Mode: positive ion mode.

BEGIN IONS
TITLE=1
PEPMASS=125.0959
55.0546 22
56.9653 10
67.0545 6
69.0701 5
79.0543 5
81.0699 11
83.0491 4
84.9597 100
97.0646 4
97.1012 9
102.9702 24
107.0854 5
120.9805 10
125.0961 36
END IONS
C8H13O+; most likely C8H12O as [M+H]+. No structure assigned. Some main peaks are unassigned, so the spectrum may be mixed. Retention time: 4.1 min.

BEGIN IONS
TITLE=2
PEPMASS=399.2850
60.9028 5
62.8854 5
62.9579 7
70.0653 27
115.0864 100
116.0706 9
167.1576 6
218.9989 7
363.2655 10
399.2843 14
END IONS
Tentative composition C21H39N2O5+. This ion alone may not settle the call. Confidence 0.78. Retention time: 4.2 min.
Fragment ions: m/z 399.2843 precursor | m/z 116.0706 C5H10NO2+ | m/z 115.0864 C5H11N2O+ | m/z 70.0653 C4H8N+

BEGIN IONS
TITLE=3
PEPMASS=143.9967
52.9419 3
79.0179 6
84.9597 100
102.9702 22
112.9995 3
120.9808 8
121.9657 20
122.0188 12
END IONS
Reads as inorganic or metal-containing ion. Confidence 0.80. Retention time: 4.2 min.

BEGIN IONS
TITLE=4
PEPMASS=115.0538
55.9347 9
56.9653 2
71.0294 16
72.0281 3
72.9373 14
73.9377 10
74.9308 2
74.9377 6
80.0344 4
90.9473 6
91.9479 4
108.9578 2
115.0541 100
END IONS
Reads as inorganic or metal-containing ion. This scan alone may not settle the call. Confidence 0.78. Retention time: 4.4 min.

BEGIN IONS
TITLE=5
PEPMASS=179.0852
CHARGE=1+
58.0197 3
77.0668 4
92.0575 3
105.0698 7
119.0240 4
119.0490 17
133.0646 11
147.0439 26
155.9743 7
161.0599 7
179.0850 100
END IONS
Tentative composition C14H11+. Retention time: 4.4 min.

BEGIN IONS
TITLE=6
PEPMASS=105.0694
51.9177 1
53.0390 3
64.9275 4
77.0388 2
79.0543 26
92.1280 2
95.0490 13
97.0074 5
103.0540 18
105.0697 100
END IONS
The ion is C8H9+. Retention time: 4.4 min.

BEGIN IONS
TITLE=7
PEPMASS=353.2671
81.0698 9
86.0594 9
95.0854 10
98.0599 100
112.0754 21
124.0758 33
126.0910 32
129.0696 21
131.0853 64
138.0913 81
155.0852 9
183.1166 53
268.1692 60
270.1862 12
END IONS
Fragments with one fitting formula: 138.0913 C8H12NO+, 131.0853 C10H11+, 129.0696 C10H9+, 126.0910 C7H12NO+, 124.0758 C7H10NO+, 112.0754 C6H10NO+, 98.0599 C5H8NO+, 95.0854 C7H11+, 81.0698 C6H9+. Retention time: 4.5 min.

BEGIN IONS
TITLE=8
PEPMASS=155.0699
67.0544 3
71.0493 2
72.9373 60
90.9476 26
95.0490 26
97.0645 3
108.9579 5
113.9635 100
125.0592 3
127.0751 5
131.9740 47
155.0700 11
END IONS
The ion is C8H11O3+. Some main peaks are unassigned, so the spectrum may be mixed. Retention time: 4.5 min.

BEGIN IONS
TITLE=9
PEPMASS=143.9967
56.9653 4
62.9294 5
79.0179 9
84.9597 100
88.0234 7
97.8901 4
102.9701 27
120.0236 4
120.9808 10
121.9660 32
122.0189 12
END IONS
Reads as inorganic or metal-containing ion. Confidence 0.80. Retention time: 4.6 min.

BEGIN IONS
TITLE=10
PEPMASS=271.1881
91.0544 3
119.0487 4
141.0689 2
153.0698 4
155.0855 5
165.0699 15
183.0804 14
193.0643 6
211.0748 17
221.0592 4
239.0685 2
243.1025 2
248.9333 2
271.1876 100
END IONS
Tentative composition C13H28NaO4+. This ion alone may not settle the call. Retention time: 4.6 min.

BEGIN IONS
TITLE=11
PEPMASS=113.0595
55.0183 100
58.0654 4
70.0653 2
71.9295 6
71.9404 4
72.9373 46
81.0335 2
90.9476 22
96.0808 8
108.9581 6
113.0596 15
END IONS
C6H9O2+; most likely C6H8O2 as [M+H]+. No structure assigned. This scan alone may not settle the call. Confidence 0.91. Retention time: 4.7 min.
Fragment ions: m/z 113.0596 precursor | m/z 55.0183 C3H3O+ (loss of C3H6O)
Ranked candidates for C6H8O2 [M+H]+: 2-(Methoxymethyl)furan, COCc1ccco1 (0.15) | 4-methoxy-4H-pyran, COC1C=COC=C1 (0.04) | 3-methoxy-2-methylfuran, COc1ccoc1C (0.03) | something else (0.78)

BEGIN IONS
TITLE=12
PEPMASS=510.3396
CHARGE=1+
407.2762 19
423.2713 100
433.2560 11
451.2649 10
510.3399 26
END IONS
Tentative composition C26H49NNaO7+. Retention time: 4.8 min.
Fragment ions: m/z 510.3399 precursor | m/z 451.2649 C23H40NaO7+ (loss of C3H9N) | m/z 423.2713 C22H40NaO6+ (loss of C4H9NO) | m/z 407.2762 C22H40NaO5+ (loss of C4H9NO2)

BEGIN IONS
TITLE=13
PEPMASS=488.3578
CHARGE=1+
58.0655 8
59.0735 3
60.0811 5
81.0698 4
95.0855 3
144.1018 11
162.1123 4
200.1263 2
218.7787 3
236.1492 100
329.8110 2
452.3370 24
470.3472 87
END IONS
Tentative composition C26H50NO7+. Retention time: 4.8 min.
Fragment ions: m/z 470.3472 C26H48NO6+ (loss of H2O) | m/z 452.3370 C26H46NO5+ (loss of 2 H2O) | m/z 236.1492 C10H22NO5+ | m/z 144.1018 C7H14NO2+ | m/z 60.0811 C3H10N+ | m/z 58.0655 C3H8N+

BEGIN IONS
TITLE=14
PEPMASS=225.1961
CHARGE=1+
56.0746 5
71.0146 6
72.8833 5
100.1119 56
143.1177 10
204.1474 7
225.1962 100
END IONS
[M+H]+ of C13H24N2O, probably Dicyclohexylurea, O=C(NC1CCCCC1)NC1CCCCC1. Confidence 0.81. Retention time: 4.9 min.
Fragment ions: m/z 225.1962 precursor | m/z 143.1177 C7H15N2O+ from *NC(=O)NC1CCCCC1 | m/z 100.1119 C6H14N+ from *NC1CCCCC1
Ranked candidates for C13H24N2O [M+H]+: Dicyclohexylurea, O=C(NC1CCCCC1)NC1CCCCC1 (0.81) | something else (0.19)

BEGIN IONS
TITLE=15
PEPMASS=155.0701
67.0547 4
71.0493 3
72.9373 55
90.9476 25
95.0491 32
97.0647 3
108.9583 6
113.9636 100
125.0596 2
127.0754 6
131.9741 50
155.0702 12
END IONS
The ion is C8H11O3+. Some main peaks are unassigned, so the spectrum may be mixed. Retention time: 4.9 min.

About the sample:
Source given for the study: environmental samples
Instrument: Q Exactive
Method: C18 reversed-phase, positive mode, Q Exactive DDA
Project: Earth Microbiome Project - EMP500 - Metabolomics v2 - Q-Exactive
